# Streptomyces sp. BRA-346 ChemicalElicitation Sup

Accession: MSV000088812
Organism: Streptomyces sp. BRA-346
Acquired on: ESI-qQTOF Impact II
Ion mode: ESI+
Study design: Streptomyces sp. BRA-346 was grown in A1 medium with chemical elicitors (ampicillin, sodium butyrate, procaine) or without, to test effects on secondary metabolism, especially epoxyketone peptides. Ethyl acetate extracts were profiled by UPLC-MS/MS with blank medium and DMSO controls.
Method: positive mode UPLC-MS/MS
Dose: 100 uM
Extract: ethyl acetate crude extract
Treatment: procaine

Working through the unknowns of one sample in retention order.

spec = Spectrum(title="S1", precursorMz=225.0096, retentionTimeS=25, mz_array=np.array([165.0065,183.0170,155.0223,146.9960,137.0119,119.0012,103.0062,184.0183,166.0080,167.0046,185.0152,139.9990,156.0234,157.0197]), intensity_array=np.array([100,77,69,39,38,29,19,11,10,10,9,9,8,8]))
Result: C7H10KN2O2S+; most likely C7H10N2O2S as [M+K]+. No structure assigned. Estimated probability 0.85.
Peak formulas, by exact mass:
  167.0046 = C5H8KN2S+ (C2H2O2 lost)
  165.0065 = C5H6KN2O2+ (C2H4S lost)
  155.0223 = C4H8KN2O2+ (C3H2S lost)
  146.9960 = C5H4KN2O+ (C2H6OS lost)
  137.0119 = C4H6KN2O+ (C3H4OS lost)
  119.0012 = C4H4KN2+

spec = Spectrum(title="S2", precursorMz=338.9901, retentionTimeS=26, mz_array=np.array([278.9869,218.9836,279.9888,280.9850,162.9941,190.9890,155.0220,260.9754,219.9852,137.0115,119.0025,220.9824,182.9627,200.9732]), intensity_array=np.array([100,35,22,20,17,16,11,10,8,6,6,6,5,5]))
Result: Likely inorganic or metal-containing ion. Estimated probability 0.80.

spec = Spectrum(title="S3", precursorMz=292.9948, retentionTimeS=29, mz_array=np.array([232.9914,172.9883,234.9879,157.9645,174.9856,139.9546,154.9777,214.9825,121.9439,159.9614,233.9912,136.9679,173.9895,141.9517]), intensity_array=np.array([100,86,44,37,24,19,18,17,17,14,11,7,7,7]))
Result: Likely inorganic or metal-containing ion. Estimated probability 0.80.

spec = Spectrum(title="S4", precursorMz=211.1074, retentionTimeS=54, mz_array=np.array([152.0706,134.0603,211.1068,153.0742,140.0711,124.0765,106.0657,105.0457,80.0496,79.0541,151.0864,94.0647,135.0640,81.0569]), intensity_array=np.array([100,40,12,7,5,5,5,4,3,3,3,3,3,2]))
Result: C10H15N2O3+; most likely C10H14N2O3 as [M+H]+. No structure assigned. A better scan would help confirm this. Estimated probability 0.74.
Possible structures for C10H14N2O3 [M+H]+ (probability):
  Cyclic-Pro-hyp, O=C1C2CC(O)CN2C(=O)C2CCCN12 (0.43)
  none of these (0.57)
Peak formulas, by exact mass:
  211.1068 = precursor
  152.0706 = C8H10NO2+ (C2H5NO lost)
  140.0711 = C7H10NO2+ (C3H5NO lost)
  134.0603 = C8H8NO+ (C2H7NO2 lost)
  124.0765 = C7H10NO+ (C3H5NO2 lost)
  106.0657 = C7H8N+
  105.0457 = C6H5N2+

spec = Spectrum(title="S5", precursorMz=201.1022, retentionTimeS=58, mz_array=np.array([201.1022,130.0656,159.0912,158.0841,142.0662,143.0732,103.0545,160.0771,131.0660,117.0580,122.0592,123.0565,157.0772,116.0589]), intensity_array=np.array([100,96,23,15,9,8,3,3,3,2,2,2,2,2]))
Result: [M+H]+ of C12H12N2O; best candidate, uncertain: N-(quinolin-4-ylmethyl)acetamide, CC(=O)NCc1ccnc2ccccc12. Class: Quinolines and derivatives. Estimated probability 0.69.
Possible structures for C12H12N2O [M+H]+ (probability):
  N-(quinolin-4-ylmethyl)acetamide, CC(=O)NCc1ccnc2ccccc12 (0.69)
  none of these (0.31)
Peak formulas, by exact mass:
  201.1022 = precursor
  158.0841 = C10H10N2+•
  142.0662 = C10H8N+ (C2H5NO lost)
  130.0656 = C9H8N+ (C3H5NO lost)

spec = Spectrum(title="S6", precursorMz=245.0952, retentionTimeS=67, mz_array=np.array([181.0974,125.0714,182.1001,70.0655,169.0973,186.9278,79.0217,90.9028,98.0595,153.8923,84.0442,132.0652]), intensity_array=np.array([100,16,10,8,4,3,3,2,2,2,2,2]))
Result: Tentatively Cyclo(L-Pro-OMet), C[S+]([O-])CCC1NC(=O)C2CCCN2C1=O or a related isomer (C10H16N2O3S, [M+H]+). Estimated probability 0.64.
Possible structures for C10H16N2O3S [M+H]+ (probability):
  Cyclo(L-Pro-OMet), C[S+]([O-])CCC1NC(=O)C2CCCN2C1=O (0.64)
  none of these (0.36)
Peak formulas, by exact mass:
  181.0974 = C9H13N2O2+ (CH4OS lost)
  169.0973 = C8H13N2O2+ (C2H4OS lost)
  125.0714 = C6H9N2O+
  70.0655 = C4H8N+

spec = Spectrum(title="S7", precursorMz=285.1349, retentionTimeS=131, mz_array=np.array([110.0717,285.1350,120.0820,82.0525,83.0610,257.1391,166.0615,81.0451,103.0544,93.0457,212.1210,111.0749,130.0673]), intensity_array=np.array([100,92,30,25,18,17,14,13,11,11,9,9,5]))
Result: Tentatively CYCLO(-HIS-PHE), O=C1NC(Cc2cnc[nH]2)C(=O)NC1Cc1ccccc1 or a related isomer (C15H16N4O2, [M+H]+). Class: Carboxylic acids and derivatives. Estimated probability 0.70.
Possible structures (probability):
  CYCLO(-HIS-PHE), O=C1NC(Cc2cnc[nH]2)C(=O)NC1Cc1ccccc1 as [M+H]+ (0.70)
  Phe-his, NC(Cc1ccccc1)C(=O)NC(Cc1cnc[nH]1)C(=O)O as [M+H-H2O]+ (0.09)
  none of these (0.21)
Peak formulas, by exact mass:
  285.1350 = precursor
  166.0615 = C7H8N3O2+
  120.0820 = C8H10N+
  110.0717 = C5H8N3+
  103.0544 = C8H7+
  93.0457 = C5H5N2+
  83.0610 = C4H7N2+
  81.0451 = C4H5N2+

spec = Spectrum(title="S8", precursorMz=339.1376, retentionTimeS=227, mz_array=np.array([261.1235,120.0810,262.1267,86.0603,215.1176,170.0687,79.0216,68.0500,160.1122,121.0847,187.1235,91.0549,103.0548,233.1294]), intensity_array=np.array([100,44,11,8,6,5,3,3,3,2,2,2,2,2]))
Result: Fragments with one fitting formula: 120.0810 C8H10N+, 86.0603 C4H8NO+. Commonly read as 120.0810 (phenylalanine immonium), though other structures fit.

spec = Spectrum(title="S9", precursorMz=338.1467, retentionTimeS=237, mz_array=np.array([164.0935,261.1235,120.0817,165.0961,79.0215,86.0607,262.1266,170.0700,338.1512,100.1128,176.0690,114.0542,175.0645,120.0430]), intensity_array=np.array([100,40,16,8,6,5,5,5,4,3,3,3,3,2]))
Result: C14H20N5O5+; most likely C14H19N5O5 as [M+H]+. No structure assigned. Class: Purine nucleosides. A better scan would help confirm this. Estimated probability 0.86.
Peak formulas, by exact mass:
  338.1512 = precursor
  261.1235 = C12H15N5O2+•
  120.0817 = C8H10N+
  86.0607 = C4H8NO+

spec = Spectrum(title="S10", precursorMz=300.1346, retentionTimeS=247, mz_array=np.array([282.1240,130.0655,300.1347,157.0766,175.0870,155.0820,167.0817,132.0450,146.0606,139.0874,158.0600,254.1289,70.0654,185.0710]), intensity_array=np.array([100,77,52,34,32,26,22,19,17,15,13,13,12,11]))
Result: Ion formula C16H18N3O3+; adduct and structure open. Estimated probability 1.00.
Peak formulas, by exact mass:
  300.1347 = precursor
  185.0710 = C11H9N2O+
  175.0870 = C10H11N2O+
  167.0817 = C8H11N2O2+
  158.0600 = C10H8NO+
  157.0766 = C10H9N2+
  155.0820 = C7H11N2O2+
  146.0606 = C9H8NO+
  139.0874 = C7H11N2O+
  132.0450 = C8H6NO+
  130.0655 = C9H8N+
  70.0654 = C4H8N+

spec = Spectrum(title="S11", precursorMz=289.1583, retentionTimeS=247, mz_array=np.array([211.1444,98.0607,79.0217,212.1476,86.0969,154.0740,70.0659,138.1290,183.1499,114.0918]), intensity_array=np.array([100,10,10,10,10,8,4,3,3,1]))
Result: Fragments with one fitting formula: 98.0607 C5H8NO+, 86.0969 C5H12N+.

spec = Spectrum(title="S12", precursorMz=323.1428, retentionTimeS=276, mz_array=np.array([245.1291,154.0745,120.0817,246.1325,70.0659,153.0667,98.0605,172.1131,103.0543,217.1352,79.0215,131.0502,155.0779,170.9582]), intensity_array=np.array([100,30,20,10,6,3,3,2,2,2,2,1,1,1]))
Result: Candidate ion formulas, none certain: C16H23N2O3S+ (score 0.87, explains 94%). Top candidate: [M+H]+ of C16H22N2O3S. Under C16H23N2O3S+: peaks explained: 245.1291 C14H17N2O2+, 120.0817 C8H10N+, 70.0659 C4H8N+.

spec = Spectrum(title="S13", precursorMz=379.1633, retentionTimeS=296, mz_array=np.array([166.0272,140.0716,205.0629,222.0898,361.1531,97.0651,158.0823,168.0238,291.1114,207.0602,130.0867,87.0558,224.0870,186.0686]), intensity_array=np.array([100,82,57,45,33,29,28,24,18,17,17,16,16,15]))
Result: Mass differences fit H2O to 361.1531. Fragments with one fitting formula: 158.0823 C7H12NO3+, 140.0716 C7H10NO2+, 130.0867 C6H12NO2+, 97.0651 C6H9O+, 87.0558 C3H7N2O+. Candidate ion formulas, none certain: C20H24N2NaO4+ (score 0.14, explains 80%).

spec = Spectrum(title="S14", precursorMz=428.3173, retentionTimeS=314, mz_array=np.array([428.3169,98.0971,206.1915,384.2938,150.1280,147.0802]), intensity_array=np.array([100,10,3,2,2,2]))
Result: Ion formula probably C27H42NO3+. Estimated probability 0.89.
Possible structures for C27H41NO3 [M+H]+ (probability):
  CC1CCC2C(C)C3CCC4(O)C(CC5C4CC(=O)C4CC(=O)CCC45C)C3CN2C1 (0.28)
  CC12CCC(=O)C=C1CCC1C2CCC2(C)C(OC(=O)CCN3CCCCC3)CCC12 (0.07)
  CC1CCC2C(C)C3C(CC4C5CC=C6CC(O)CC(=O)C6(C)C5CC(O)C43C)N2C1 (0.03)
  none of these (0.62)
Peak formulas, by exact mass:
  428.3169 = precursor
  206.1915 = C14H24N+
  150.1280 = C10H16N+
  98.0971 = C6H12N+

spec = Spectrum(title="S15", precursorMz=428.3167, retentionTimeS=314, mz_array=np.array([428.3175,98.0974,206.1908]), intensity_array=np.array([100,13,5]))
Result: C27H42NO3+; most likely C27H41NO3 as [M+H]+. No structure assigned. Estimated probability 0.88.
Possible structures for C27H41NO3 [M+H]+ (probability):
  Peimisine, CC1=C2CC3C(CC(=O)C4CC(O)CCC43C)C2CCC12OC1CC(C)CNC1C2C (0.12)
  CC1CCC2C(C)C3CCC4(O)C(CC5C4CC(=O)C4CC(=O)CCC45C)C3CN2C1 (0.05)
  none of these (0.83)
Peak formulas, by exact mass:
  428.3175 = precursor
  206.1908 = C14H24N+
  98.0974 = C6H12N+
